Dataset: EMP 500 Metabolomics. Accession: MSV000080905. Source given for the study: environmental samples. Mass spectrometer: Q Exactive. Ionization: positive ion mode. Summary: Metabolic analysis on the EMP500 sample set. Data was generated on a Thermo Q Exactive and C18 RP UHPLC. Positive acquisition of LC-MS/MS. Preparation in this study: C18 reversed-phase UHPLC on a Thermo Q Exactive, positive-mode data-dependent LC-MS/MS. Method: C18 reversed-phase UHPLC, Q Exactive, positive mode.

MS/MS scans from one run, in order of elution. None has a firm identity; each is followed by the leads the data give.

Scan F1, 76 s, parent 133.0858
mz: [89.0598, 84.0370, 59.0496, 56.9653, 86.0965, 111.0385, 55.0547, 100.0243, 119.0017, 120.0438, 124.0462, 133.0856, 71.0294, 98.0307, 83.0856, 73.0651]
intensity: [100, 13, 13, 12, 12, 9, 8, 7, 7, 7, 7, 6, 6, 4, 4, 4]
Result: Small ions: 89.0598 C4H9O2+, 59.0496 C3H7O+, 55.0547 C4H7+. Possible markers: 89.0598 (polyethylene glycol unit).

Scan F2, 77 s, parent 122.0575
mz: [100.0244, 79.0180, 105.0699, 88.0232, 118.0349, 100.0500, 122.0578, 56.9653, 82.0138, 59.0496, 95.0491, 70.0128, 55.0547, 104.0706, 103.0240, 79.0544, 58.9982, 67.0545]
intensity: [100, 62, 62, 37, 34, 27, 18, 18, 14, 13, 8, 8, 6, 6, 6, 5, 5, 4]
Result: Small ions: 59.0496 C3H7O+, 55.0547 C4H7+.

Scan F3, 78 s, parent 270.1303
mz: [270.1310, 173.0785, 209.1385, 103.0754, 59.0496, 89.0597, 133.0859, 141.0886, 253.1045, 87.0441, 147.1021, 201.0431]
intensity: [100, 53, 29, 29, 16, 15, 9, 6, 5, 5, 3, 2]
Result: Mass differences fit C5H7NO3 to 141.0886. Small ions: 147.1021 C7H15O3+, 133.0859 C6H13O3+, 103.0754 C5H11O2+, 89.0597 C4H9O2+, 87.0441 C4H7O2+, 59.0496 C3H7O+. Possible markers: 133.0859 (polyethylene glycol unit), 89.0597 (polyethylene glycol unit). Tentative formulas, best first: C11H21NNaO5+ (93% of fragment height).

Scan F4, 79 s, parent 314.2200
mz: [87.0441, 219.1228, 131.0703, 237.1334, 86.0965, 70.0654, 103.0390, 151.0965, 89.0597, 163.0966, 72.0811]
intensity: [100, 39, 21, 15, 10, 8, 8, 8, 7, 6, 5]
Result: Small ions: 103.0390 C4H7O3+, 89.0597 C4H9O2+, 87.0441 C4H7O2+, 86.0965 C5H12N+, 70.0654 C4H8N+.

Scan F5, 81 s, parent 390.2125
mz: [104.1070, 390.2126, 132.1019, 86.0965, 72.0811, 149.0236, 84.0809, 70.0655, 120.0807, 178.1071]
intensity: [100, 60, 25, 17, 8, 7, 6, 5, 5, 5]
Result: Tentative composition C18H32NO8+. This spectrum alone may not be enough to confirm it.
Fragment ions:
- 390.2126 = C18H32NO8+ precursor
- 178.1071 = C7H16NO4+
- 149.0236 = C8H5O3+
- 132.1019 = C6H14NO2+
- 120.0807 = C8H10N+
- 104.1070 = C5H14NO+
- 86.0965 = C5H12N+
- 84.0809 = C5H10N+
- 72.0811 = C4H10N+
- 70.0655 = C4H8N+

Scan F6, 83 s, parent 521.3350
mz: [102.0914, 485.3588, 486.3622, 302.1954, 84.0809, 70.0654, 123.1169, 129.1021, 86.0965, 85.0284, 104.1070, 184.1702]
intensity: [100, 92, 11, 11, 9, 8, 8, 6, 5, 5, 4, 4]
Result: Mass differences fit HCl to 485.3588. Small ions: 123.1169 C9H15+, 102.0914 C5H12NO+, 86.0965 C5H12N+, 85.0284 C4H5O2+, 84.0809 C5H10N+, 70.0654 C4H8N+.

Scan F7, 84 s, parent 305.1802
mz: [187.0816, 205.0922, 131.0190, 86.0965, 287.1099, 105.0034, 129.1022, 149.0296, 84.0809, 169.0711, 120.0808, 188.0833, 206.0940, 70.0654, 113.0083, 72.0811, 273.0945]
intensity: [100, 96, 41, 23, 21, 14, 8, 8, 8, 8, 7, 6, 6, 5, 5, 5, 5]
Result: Small ions: 129.1022 C6H13N2O+, 120.0808 C8H10N+, 86.0965 C5H12N+, 84.0809 C5H10N+, 70.0654 C4H8N+. Possible markers: 86.0965 (leucine or isoleucine immonium).

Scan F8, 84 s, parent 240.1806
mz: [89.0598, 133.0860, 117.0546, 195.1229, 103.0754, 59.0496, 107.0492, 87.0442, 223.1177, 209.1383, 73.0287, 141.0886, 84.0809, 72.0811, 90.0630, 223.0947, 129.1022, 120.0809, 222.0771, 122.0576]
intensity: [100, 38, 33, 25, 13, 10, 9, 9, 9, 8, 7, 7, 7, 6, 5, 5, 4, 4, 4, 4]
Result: [M+NH4]+ of C10H22O5, probably 3,6,9,12-Tetraoxatetradecan-1-ol, CCOCCOCCOCCOCCO. Likely class: Organooxygen compounds. This scan alone may not settle the call.
Structure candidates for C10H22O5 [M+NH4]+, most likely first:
- 3,6,9,12-Tetraoxatetradecan-1-ol, CCOCCOCCOCCOCCO, p=0.72
- not listed, p=0.28
Fragment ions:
- 209.1383 = C9H21O5+ (CH5N lost)
- 195.1229 = C8H19O5+ (C2H7N lost)
- 117.0546 = C5H9O3+
- 107.0492 = C7H7O+
- 103.0754 = C5H11O2+ (*COCCOCC)
- 89.0598 = C4H9O2+
- 87.0442 = C4H7O2+
- 73.0287 = C3H5O2+
- 59.0496 = C3H7O+

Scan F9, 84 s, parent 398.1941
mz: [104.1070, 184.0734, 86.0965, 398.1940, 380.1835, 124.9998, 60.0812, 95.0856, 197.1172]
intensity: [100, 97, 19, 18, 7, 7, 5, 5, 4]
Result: Likely formula C16H32NO8P ([M+H]+, ion C16H33NO8P+). Likely class: Glycerophospholipids.
Structure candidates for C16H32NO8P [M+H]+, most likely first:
- CCCC(=O)OCC(COP(=O)([O-])OCC[N+](C)(C)C)OC(=O)CCC, p=0.16
- CCCCCC(=O)OCC(COP(=O)([O-])OCC[N+](C)(C)C)OC(C)=O, p=0.07
- not listed, p=0.77
Fragment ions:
- 398.1940 = C16H33NO8P+ precursor
- 380.1835 = C16H31NO7P+ (H2O lost)
- 197.1172 = C11H17O3+
- 184.0734 = C5H15NO4P+
- 124.9998 = C2H6O4P+
- 104.1070 = C5H14NO+
- 95.0856 = C7H11+
- 86.0965 = C5H12N+
- 60.0812 = C3H10N+

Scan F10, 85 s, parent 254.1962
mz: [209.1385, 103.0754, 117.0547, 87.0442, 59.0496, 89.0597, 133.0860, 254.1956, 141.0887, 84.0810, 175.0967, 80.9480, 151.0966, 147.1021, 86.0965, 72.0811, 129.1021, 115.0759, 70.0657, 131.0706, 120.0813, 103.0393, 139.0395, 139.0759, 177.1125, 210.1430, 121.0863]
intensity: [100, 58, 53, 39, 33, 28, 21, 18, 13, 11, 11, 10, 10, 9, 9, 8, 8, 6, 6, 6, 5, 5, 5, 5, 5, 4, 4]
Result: Likely formula C11H24O5 ([M+NH4]+, ion C11H28NO5+). This scan alone may not settle the call.
Fragment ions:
- 254.1956 = C11H28NO5+ precursor
- 209.1385 = C9H21O5+ (C2H7N lost)
- 177.1125 = C8H17O4+ (C3H11NO lost)
- 151.0966 = C6H15O4+
- 139.0759 = C8H11O2+
- 133.0860 = C6H13O3+
- 131.0706 = C6H11O3+
- 121.0863 = C5H13O3+
- 117.0547 = C5H9O3+
- 115.0759 = C6H11O2+
- 103.0754 = C5H11O2+
- 103.0393 = C4H7O3+
- 89.0597 = C4H9O2+
- 87.0442 = C4H7O2+
- 59.0496 = C3H7O+

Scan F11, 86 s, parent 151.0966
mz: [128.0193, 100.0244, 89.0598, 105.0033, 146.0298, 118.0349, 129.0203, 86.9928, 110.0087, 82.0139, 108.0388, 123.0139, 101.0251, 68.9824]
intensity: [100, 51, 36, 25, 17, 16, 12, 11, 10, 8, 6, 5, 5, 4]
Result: Ion formula C6H15O4+; adduct and structure open. Possibly formed in the source. Much of the strong signal is not assigned to this ion.

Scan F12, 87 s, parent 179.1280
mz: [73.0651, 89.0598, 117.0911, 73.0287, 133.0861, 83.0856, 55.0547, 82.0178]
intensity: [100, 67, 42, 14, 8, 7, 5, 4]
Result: [M+H]+ of C8H18O4; a weak lead is 2-[2-(2-Ethoxyethoxy)ethoxy]ethanol, CCOCCOCCOCCO or something close to it. Likely class: Organooxygen compounds.
Structure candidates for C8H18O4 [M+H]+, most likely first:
- 2-[2-(2-Ethoxyethoxy)ethoxy]ethanol, CCOCCOCCOCCO, p=0.41
- not listed, p=0.59
Fragment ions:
- 133.0861 = C6H13O3+ (C2H6O lost)
- 117.0911 = C6H13O2+ (C2H6O2 lost)
- 89.0598 = C4H9O2+ (C4H10O2 lost)
- 83.0856 = C6H11+ (C2H8O4 lost)
- 73.0651 = C4H9O+
- 73.0287 = C3H5O2+
- 55.0547 = C4H7+

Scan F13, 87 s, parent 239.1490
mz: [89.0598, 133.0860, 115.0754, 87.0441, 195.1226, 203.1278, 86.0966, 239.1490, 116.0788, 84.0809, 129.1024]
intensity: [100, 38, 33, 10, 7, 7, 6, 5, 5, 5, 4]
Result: [M+H]+ of C10H22O6, probably pentaethylene glycol, OCCOCCOCCOCCOCCO.
Structure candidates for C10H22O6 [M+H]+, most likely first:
- pentaethylene glycol, OCCOCCOCCOCCOCCO, p=0.76
- not listed, p=0.24
Fragment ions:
- 239.1490 = C10H23O6+ precursor
- 203.1278 = C10H19O4+ (2 H2O lost)
- 195.1226 = C8H19O5+ (C2H4O lost)
- 133.0860 = C6H13O3+ (*CCOCCOCCO)
- 115.0754 = C6H11O2+
- 89.0598 = C4H9O2+ (*CCOCCO)
- 87.0441 = C4H7O2+

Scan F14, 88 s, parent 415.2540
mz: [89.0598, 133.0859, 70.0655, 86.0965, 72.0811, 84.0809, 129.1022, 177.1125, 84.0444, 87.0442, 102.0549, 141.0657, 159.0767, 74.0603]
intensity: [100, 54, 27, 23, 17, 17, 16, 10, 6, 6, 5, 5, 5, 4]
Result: Small ions: 133.0859 C6H13O3+, 129.1022 C6H13N2O+, 102.0549 C4H8NO2+, 89.0598 C4H9O2+, 87.0442 C4H7O2+, 86.0965 C5H12N+, 84.0809 C5H10N+, 84.0444 C4H6NO+, 72.0811 C4H10N+, 70.0655 C4H8N+. Possible markers: 133.0859 (polyethylene glycol unit), 89.0598 (polyethylene glycol unit), 86.0965 (leucine or isoleucine immonium). Tentative formulas, best first: C19H35N4O6+ (100% of fragment height).

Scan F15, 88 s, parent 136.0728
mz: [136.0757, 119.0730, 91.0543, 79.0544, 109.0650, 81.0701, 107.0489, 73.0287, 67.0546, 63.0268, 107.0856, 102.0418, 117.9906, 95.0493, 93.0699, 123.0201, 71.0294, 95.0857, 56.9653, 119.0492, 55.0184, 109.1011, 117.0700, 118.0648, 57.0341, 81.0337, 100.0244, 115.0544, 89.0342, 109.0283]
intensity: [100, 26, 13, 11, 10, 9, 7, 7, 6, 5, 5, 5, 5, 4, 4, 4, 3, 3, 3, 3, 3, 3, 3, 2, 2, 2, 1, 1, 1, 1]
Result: Small ions: 81.0701 C6H9+, 67.0546 C5H7+, 57.0341 C3H5O+, 55.0184 C3H3O+.
